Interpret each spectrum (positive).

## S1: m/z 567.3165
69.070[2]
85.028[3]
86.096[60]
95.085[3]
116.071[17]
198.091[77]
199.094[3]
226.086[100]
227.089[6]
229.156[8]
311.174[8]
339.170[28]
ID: C31H43N4O6+; most likely C31H42N4O6 as [M+H]+. No structure assigned. Another ion of the same compound would help confirm this. It comes off at 5.4 min.
Fragment ions: 339.170 = C20H23N2O3+; 311.174 = C19H23N2O2+; 226.086 = C14H12NO2+; 198.091 = C13H12NO+; 116.071 = C5H10NO2+; 86.096 = C5H12N+

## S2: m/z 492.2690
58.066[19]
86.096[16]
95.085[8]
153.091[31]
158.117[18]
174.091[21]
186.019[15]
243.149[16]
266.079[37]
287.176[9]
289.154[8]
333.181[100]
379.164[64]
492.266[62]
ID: By mass alone: 95.085 C7H11+, 86.096 C5H12N+, 58.066 C3H8N+. Commonly read as 86.096 (leucine or isoleucine immonium), though other structures fit. Formula candidates: C25H38N3O7+ 0.34. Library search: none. It comes off at 5.4 min.

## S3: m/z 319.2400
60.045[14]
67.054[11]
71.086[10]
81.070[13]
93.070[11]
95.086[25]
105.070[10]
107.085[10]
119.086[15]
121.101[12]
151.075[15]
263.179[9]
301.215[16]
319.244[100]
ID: Tentative composition C24H31+. Another ion of the same compound would help confirm this. It comes off at 5.5 min.
Fragment ions: 319.244 = C24H31+ precursor; 263.179 = C20H23+; 121.101 = C9H13+; 119.086 = C9H11+; 107.085 = C8H11+; 105.070 = C8H9+; 95.086 = C7H11+; 93.070 = C7H9+; 81.070 = C6H9+; 71.086 = C5H11+; 67.054 = C5H7+

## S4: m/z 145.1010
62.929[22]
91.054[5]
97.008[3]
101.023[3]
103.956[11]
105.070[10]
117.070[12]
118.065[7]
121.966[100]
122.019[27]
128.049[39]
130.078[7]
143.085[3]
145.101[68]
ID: The ion is C11H13+. This scan alone may not settle the call. Much of the strong signal is not assigned to this ion. It comes off at 5.5 min.

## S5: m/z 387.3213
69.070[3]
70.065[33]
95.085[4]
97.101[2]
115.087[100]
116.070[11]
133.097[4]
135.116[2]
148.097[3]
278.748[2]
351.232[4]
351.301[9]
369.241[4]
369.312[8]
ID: [M+H]+ of C21H42N2O4; a weak lead is 3-hydroxyhexadecanoyl ornithine, CCCCCCCCCCCCCC(O)CC(=O)NC(CCCN)C(=O)O or something close to it. It comes off at 5.5 min.
Fragment ions: 369.312 = C21H41N2O3+; 351.301 = C21H39N2O2+; 116.070 = C5H10NO2+; 115.087 = C5H11N2O+; 95.085 = C7H11+; 70.065 = C4H8N+
Candidates for C21H42N2O4 [M+H]+, with the chance of each: 3-hydroxyhexadecanoyl ornithine, CCCCCCCCCCCCCC(O)CC(=O)NC(CCCN)C(=O)O (0.56); other (0.44)

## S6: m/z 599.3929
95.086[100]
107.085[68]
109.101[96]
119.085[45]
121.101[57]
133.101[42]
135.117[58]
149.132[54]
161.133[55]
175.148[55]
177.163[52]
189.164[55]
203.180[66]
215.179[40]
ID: [M+H-2H2O]+ of C36H58O9; a weak lead is soyasapogenol B 3-O-beta-glucuronide, CC1(C)CC(O)C2(C)CCC3(C)C(=CCC4C5(C)CCC(OC6OC(C(=O)O)C(O)C(O)C6O)C(C)(CO)C5CCC43C)C2C1 or something close to it. It comes off at 5.5 min.
Fragment ions: 215.179 = C16H23+; 203.180 = C15H23+; 189.164 = C14H21+; 177.163 = C13H21+; 175.148 = C13H19+; 161.133 = C12H17+; 149.132 = C11H17+; 135.117 = C10H15+; 133.101 = C10H13+; 121.101 = C9H13+; 119.085 = C9H11+; 109.101 = C8H13+; 107.085 = C8H11+; 95.086 = C7H11+
Candidates for C36H58O9 [M+H-2H2O]+, with the chance of each: soyasapogenol B 3-O-beta-glucuronide, CC1(C)CC(O)C2(C)CCC3(C)C(=CCC4C5(C)CCC(OC6OC(C(=O)O)C(O)C(O)C6O)C(C)(CO)C5CCC43C)C2C1 (0.24); other (0.76)

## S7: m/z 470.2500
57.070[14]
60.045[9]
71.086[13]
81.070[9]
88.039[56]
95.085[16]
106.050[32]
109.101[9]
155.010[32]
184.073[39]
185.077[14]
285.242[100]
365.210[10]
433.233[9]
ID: A weak lead: LPS 14:0, C20H40NO9P, [M+H]+. It comes off at 5.5 min.
Fragment ions: 365.210 = C17H34O6P+; 285.242 = C17H33O3+; 184.073 = C5H15NO4P+; 155.010 = C3H8O5P+; 109.101 = C8H13+; 106.050 = C3H8NO3+; 95.085 = C7H11+; 88.039 = C3H6NO2+; 81.070 = C6H9+; 71.086 = C5H11+; 60.045 = C2H6NO+; 57.070 = C4H9+

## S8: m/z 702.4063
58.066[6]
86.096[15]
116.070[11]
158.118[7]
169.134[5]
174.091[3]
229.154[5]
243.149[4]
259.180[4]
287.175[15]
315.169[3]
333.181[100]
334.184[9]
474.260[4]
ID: C36H56N5O9+; most likely C36H55N5O9 as [M+H]+. No structure assigned. This scan alone may not settle the call. It comes off at 5.5 min.
Fragment ions: 333.181 = C18H25N2O4+; 287.175 = C17H23N2O2+; 229.154 = C11H21N2O3+; 169.134 = C9H17N2O+; 158.118 = C8H16NO2+; 116.070 = C5H10NO2+; 86.096 = C5H12N+; 58.066 = C3H8N+

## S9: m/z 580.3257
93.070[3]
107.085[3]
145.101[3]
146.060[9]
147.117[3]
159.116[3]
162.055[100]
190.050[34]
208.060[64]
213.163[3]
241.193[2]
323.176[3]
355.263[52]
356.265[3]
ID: Formula candidates: C34H46NO7+ 0.64. If C34H46NO7+: peaks explained: 355.263 C24H35O2+, 208.060 C10H10NO4+, 190.050 C10H8NO3+, 162.055 C9H8NO2+, 146.060 C9H8NO+. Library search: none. It comes off at 5.6 min.

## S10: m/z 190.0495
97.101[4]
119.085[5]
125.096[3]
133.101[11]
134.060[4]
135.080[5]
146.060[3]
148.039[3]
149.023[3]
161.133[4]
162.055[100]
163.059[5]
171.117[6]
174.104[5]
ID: [M+H]+ of C10H7NO3; best candidate, uncertain: Kynurenic acid, O=C(O)c1cc(=O)c2ccccc2[nH]1. It comes off at 5.6 min.
Fragment ions: 162.055 = C9H8NO2+
Candidates for C10H7NO3 [M+H]+, with the chance of each: Kynurenic acid, O=C(O)c1cc(=O)c2ccccc2[nH]1 (0.54); other (0.46)

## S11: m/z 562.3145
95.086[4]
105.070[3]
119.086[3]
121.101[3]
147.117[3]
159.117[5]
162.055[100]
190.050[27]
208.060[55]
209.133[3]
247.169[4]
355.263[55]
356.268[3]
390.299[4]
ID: Formula candidates: C34H44NO6+ 0.44. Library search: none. It comes off at 5.6 min.

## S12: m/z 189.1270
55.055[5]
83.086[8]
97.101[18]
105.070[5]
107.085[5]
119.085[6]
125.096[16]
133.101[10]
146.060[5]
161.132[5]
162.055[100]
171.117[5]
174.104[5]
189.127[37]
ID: The ion is C13H17O+. Much of the strong signal is not assigned to this ion. It comes off at 5.6 min.

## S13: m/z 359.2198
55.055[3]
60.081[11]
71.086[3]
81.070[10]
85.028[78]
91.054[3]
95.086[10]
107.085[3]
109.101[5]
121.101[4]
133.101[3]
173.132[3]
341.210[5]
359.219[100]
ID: Tentative composition C20H32NaO4+. It comes off at 5.6 min.
Fragment ions: 359.219 = C20H32NaO4+ precursor; 341.210 = C20H30NaO3+; 121.101 = C9H13+; 109.101 = C8H13+; 95.086 = C7H11+; 91.054 = C7H7+; 85.028 = C4H5O2+; 81.070 = C6H9+

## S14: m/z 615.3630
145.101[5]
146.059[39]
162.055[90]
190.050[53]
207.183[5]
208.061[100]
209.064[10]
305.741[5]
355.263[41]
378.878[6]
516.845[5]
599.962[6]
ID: Tentative composition C34H51N2O8+. It comes off at 5.6 min.
Fragment ions: 355.263 = C24H35O2+; 208.061 = C10H10NO4+; 190.050 = C10H8NO3+; 162.055 = C9H8NO2+; 146.059 = C9H8NO+; 145.101 = C11H13+

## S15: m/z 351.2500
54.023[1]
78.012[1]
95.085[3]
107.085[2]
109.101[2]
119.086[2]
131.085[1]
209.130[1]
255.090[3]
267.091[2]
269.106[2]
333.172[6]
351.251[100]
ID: By mass alone: 131.085 C10H11+, 119.086 C9H11+, 109.101 C8H13+, 107.085 C8H11+, 95.085 C7H11+. No formula scored well. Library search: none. It comes off at 5.6 min.

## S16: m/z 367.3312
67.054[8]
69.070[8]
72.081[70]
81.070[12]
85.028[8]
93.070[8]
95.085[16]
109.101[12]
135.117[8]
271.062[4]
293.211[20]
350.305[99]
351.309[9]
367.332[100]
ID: A weak lead: FA 18:2;O amide of putrescine, C22H42N2O2, [M+H]+. It comes off at 5.7 min.
Fragment ions: 367.332 = C22H43N2O2+ precursor; 350.305 = C22H40NO2+; 135.117 = C10H15+; 109.101 = C8H13+; 95.085 = C7H11+; 93.070 = C7H9+; 85.028 = C4H5O2+; 81.070 = C6H9+; 72.081 = C4H10N+; 69.070 = C5H9+; 67.054 = C5H7+

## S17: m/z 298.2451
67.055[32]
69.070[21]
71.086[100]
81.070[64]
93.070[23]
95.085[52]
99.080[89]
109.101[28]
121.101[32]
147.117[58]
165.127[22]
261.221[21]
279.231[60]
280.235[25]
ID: Tentative composition C18H33O3+. What was isolated is the M+1 isotope of that ion. It comes off at 5.7 min.

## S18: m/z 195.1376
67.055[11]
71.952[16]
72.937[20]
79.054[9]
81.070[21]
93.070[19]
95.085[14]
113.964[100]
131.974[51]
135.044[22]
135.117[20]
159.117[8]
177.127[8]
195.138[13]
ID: The ion is C12H19O2+. Much of the strong signal is not assigned to this ion. It comes off at 5.7 min.

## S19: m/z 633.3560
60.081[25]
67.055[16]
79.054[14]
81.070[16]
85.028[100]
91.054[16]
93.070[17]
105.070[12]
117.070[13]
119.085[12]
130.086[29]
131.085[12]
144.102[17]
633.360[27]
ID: By mass alone: 144.102 C7H14NO2+, 131.085 C10H11+, 130.086 C6H12NO2+, 119.085 C9H11+, 117.070 C9H9+, 105.070 C8H9+, 93.070 C7H9+, 91.054 C7H7+, 85.028 C4H5O2+, 81.070 C6H9+, 79.054 C6H7+, 67.055 C5H7+, 60.081 C3H10N+. Commonly read as 91.054 (benzyl or tropylium), 85.028 (the acylcarnitine marker), though other structures fit. Formula candidates: C34H53N2O7S+ 0.35. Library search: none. It comes off at 5.7 min.

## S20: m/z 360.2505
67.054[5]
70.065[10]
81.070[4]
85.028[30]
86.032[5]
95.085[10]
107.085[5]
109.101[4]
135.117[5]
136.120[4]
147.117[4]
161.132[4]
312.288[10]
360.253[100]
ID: Tentative composition C22H34NO3+. It comes off at 5.7 min.
Fragment ions: 360.253 = C22H34NO3+ precursor; 161.132 = C12H17+; 147.117 = C11H15+; 135.117 = C10H15+; 109.101 = C8H13+; 107.085 = C8H11+; 95.085 = C7H11+; 85.028 = C4H5O2+; 81.070 = C6H9+; 70.065 = C4H8N+; 67.054 = C5H7+

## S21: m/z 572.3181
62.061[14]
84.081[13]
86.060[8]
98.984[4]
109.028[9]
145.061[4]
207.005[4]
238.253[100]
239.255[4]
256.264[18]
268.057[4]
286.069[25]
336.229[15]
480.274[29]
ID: By mass alone: 109.028 C6H5O2+, 86.060 C4H8NO+, 84.081 C5H10N+, 62.061 C2H8NO+. Formula candidates: C25H51NO11P+ 0.39; C30H47NNaO8+ 0.12. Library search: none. It comes off at 5.7 min.

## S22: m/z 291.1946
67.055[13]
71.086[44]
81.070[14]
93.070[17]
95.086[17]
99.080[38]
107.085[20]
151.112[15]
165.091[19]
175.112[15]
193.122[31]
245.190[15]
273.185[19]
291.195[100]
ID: A weak lead: FA 18:4;O2, C18H28O4, [M+H-H2O]+. It comes off at 5.7 min.
Fragment ions: 291.195 = C18H27O3+ precursor; 273.185 = C18H25O2+; 245.190 = C17H25O+; 193.122 = C12H17O2+; 175.112 = C12H15O+; 165.091 = C10H13O2+; 151.112 = C10H15O+; 107.085 = C8H11+; 99.080 = C6H11O+; 95.086 = C7H11+; 93.070 = C7H9+; 81.070 = C6H9+; 71.086 = C5H11+; 67.055 = C5H7+

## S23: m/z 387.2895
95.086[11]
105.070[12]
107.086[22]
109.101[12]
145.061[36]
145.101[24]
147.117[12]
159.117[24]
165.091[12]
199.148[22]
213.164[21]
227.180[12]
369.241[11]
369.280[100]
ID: The ion is C25H39O3+. It comes off at 5.7 min.
Fragment ions: 227.180 = C17H23+; 213.164 = C16H21+; 199.148 = C15H19+; 165.091 = C10H13O2+; 159.117 = C12H15+; 147.117 = C11H15+; 145.101 = C11H13+; 109.101 = C8H13+; 107.086 = C8H11+; 105.070 = C8H9+; 95.086 = C7H11+

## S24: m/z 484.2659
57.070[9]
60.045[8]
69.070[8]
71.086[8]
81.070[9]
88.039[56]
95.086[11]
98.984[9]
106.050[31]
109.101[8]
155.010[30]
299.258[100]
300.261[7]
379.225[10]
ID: A weak lead: LPS 15:0, C21H42NO9P, [M+H]+. It comes off at 5.7 min.
Fragment ions: 379.225 = C18H36O6P+; 299.258 = C18H35O3+; 155.010 = C3H8O5P+; 109.101 = C8H13+; 106.050 = C3H8NO3+; 98.984 = H4O4P+; 95.086 = C7H11+; 88.039 = C3H6NO2+; 81.070 = C6H9+; 71.086 = C5H11+; 69.070 = C5H9+; 60.045 = C2H6NO+; 57.070 = C4H9+

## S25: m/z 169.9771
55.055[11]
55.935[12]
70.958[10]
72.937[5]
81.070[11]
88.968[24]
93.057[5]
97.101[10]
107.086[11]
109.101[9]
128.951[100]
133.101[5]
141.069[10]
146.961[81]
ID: Probably not a sample metabolite as such: iron adduct ion, FeC4H6N2O2+. It comes off at 5.7 min.

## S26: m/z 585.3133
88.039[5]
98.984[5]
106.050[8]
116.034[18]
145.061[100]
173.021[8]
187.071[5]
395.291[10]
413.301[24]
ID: C25H50N2O11P+; most likely C25H49N2O11P as [M+H]+. No structure assigned. Likely class: Carboxylic acids and derivatives. It comes off at 5.7 min.
Fragment ions: 187.071 = C7H11N2O4+; 173.021 = C3H10O6P+; 145.061 = C5H9N2O3+; 116.034 = C4H6NO3+; 106.050 = C3H8NO3+; 98.984 = H4O4P+; 88.039 = C3H6NO2+
Candidates for C25H49N2O11P [M+H]+, with the chance of each: CC(C)CCCCCCCCCCCC(O)CC(=O)NCC(=O)NC(COP(=O)(O)OCC(O)CO)C(=O)O (in silico) (0.15); other (0.85)

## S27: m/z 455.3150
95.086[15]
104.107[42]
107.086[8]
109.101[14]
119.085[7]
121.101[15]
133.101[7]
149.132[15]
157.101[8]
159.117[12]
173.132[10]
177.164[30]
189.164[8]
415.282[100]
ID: Tentative composition C29H43O4+. It comes off at 5.7 min.

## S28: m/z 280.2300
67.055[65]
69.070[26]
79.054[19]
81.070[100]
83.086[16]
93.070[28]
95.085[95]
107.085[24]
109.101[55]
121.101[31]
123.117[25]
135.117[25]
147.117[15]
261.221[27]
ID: By mass alone: 79.054 C6H7+, 69.070 C5H9+, 67.055 C5H7+. No formula scored well. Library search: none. It comes off at 5.7 min.

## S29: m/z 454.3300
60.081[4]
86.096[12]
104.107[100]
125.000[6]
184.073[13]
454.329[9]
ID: Likely the lipid LPC O-14:0 (C22H48NO6P, [M+H]+). It comes off at 5.8 min.
Fragment ions: 454.329 = C22H49NO6P+ precursor; 184.073 = C5H15NO4P+; 125.000 = C2H6O4P+; 104.107 = C5H14NO+; 86.096 = C5H12N+; 60.081 = C3H10N+

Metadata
Sample origin: Homo sapiens
Acquired on: Q Exactive
Preparation in this study: Fecal samples resuspended in 5 or 50 percent ACN or MeOH; Q Exactive LC-MS/MS.
Run details: material: feces; extract: 50% methanol
Title: Fecal characterization test dataset
Keywords: feces
